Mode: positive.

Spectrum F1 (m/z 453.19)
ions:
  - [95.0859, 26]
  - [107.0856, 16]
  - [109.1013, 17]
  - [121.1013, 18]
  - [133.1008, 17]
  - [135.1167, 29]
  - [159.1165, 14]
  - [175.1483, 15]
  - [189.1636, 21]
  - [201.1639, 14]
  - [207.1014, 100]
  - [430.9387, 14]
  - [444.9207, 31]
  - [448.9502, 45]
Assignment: By mass alone: 159.1165 C12H15+, 135.1167 C10H15+, 133.1008 C10H13+, 121.1013 C9H13+, 109.1013 C8H13+, 107.0856 C8H11+, 95.0859 C7H11+. RT = 382 s

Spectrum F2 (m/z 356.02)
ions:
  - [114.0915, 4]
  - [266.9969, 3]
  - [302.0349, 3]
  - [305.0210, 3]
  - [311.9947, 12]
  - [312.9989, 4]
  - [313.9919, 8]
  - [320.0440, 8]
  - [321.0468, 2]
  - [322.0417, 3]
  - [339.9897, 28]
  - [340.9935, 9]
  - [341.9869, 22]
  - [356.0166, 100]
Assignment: By mass alone: 114.0915 C6H12NO+. RT = 382 s

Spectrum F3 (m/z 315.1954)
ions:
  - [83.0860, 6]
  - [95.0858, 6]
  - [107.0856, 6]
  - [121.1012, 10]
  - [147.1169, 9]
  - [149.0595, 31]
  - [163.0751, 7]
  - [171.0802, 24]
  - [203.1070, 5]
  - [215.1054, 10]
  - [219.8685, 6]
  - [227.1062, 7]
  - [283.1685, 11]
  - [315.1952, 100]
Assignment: By mass alone: 171.0802 C12H11O+, 147.1169 C11H15+, 121.1012 C9H13+, 107.0856 C8H11+, 95.0858 C7H11+, 83.0860 C6H11+. RT = 387 s

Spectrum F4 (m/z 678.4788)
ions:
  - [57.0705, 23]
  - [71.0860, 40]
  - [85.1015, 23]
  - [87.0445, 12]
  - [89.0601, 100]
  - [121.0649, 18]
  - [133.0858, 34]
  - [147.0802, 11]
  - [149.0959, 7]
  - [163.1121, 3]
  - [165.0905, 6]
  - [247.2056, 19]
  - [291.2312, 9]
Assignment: By mass alone: 149.0959 C10H13O+, 147.0802 C10H11O+, 133.0858 C6H13O3+, 121.0649 C8H9O+, 89.0601 C4H9O2+, 87.0445 C4H7O2+, 85.1015 C6H13+, 71.0860 C5H11+. RT = 389 s

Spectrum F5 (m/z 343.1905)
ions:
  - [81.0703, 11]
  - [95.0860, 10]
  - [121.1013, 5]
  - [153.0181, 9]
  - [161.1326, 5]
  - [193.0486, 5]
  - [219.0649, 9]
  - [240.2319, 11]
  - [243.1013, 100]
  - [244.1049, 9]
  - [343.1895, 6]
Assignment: By mass alone: 161.1326 C12H17+, 153.0181 C7H5O4+, 95.0860 C7H11+, 81.0703 C6H9+. RT = 389 s

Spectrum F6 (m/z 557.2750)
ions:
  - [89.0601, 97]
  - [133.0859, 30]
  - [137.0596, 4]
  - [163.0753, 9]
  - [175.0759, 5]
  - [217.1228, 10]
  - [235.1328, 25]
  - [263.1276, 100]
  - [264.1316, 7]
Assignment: By mass alone: 133.0859 C6H13O3+, 89.0601 C4H9O2+. RT = 399 s

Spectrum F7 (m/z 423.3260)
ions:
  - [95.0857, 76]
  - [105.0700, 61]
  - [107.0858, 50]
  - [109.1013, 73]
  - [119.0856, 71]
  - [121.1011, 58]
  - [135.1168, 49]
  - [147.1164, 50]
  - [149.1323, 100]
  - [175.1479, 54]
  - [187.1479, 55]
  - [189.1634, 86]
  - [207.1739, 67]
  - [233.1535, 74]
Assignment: By mass alone: 149.1323 C11H17+, 135.1168 C10H15+, 121.1011 C9H13+, 119.0856 C9H11+, 109.1013 C8H13+, 107.0858 C8H11+, 105.0700 C8H9+, 95.0857 C7H11+. RT = 403 s

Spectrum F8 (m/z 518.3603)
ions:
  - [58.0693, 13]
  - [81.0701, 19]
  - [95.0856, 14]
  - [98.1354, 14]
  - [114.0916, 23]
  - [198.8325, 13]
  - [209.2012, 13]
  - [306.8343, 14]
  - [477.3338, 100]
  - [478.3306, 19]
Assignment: By mass alone: 114.0916 C6H12NO+, 95.0856 C7H11+, 81.0701 C6H9+. RT = 406 s

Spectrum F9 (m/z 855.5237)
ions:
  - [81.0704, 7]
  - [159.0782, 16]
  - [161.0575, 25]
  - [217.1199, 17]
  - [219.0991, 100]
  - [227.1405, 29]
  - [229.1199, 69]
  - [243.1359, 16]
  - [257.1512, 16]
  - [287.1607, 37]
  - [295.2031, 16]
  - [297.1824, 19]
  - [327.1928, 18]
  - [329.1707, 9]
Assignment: By mass alone: 81.0704 C6H9+. RT = 412 s

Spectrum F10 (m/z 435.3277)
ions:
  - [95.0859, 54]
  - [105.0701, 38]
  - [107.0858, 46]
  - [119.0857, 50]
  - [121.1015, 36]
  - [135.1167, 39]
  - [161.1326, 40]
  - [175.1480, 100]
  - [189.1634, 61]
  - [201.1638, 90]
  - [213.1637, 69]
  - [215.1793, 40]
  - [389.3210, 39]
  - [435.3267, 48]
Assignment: By mass alone: 161.1326 C12H17+, 135.1167 C10H15+, 121.1015 C9H13+, 119.0857 C9H11+, 107.0858 C8H11+, 105.0701 C8H9+, 95.0859 C7H11+. RT = 413 s

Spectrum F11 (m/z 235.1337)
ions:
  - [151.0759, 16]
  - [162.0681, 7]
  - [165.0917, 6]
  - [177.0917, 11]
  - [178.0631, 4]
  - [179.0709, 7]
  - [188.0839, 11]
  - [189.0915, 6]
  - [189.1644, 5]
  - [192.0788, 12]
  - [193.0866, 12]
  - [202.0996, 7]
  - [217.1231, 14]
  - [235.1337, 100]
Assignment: By mass alone: 151.0759 C9H11O2+. RT = 422 s

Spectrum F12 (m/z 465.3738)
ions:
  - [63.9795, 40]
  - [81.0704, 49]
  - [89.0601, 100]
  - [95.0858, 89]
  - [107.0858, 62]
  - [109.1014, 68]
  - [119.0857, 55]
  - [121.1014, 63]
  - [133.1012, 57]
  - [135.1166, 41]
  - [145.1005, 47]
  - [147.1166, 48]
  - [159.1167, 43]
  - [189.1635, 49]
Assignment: By mass alone: 159.1167 C12H15+, 147.1166 C11H15+, 135.1166 C10H15+, 133.1012 C10H13+, 121.1014 C9H13+, 119.0857 C9H11+, 109.1014 C8H13+, 107.0858 C8H11+, 95.0858 C7H11+, 89.0601 C4H9O2+, 81.0704 C6H9+. RT = 429 s

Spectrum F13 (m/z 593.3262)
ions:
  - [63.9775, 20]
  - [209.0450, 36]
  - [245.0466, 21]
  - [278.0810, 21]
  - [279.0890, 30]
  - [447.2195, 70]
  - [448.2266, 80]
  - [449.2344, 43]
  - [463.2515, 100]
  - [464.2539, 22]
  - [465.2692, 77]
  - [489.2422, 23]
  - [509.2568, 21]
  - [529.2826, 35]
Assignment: No confident match or formula. RT = 445 s

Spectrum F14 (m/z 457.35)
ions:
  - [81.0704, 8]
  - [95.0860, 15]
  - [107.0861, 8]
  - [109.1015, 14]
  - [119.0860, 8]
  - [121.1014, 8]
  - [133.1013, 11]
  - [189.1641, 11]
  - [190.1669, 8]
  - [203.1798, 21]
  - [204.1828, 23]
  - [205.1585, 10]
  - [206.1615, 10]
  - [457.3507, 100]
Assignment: By mass alone: 133.1013 C10H13+, 121.1014 C9H13+, 119.0860 C9H11+, 109.1015 C8H13+, 95.0860 C7H11+. RT = 446 s

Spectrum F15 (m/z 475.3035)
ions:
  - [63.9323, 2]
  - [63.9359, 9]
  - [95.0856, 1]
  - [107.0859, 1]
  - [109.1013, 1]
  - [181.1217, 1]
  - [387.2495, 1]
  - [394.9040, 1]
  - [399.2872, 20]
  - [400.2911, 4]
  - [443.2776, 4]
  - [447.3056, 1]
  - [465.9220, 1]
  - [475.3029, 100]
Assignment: By mass alone: 95.0856 C7H11+. RT = 448 s

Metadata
Organism or sample type: Euphorbiaceae
Instrument: Q-Exactive Plus
Study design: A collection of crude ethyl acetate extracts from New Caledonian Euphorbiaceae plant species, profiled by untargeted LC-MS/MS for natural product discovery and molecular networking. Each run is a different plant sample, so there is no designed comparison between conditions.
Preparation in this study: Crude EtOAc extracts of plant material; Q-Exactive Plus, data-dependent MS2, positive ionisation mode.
Setting: New Caledonia
Method: Q-Exactive Plus, ddMS2, positive mode
Material: plant crude extract
Extract: ethyl acetate
Dataset: New Caledonian Euphorbiaceae part1
MassIVE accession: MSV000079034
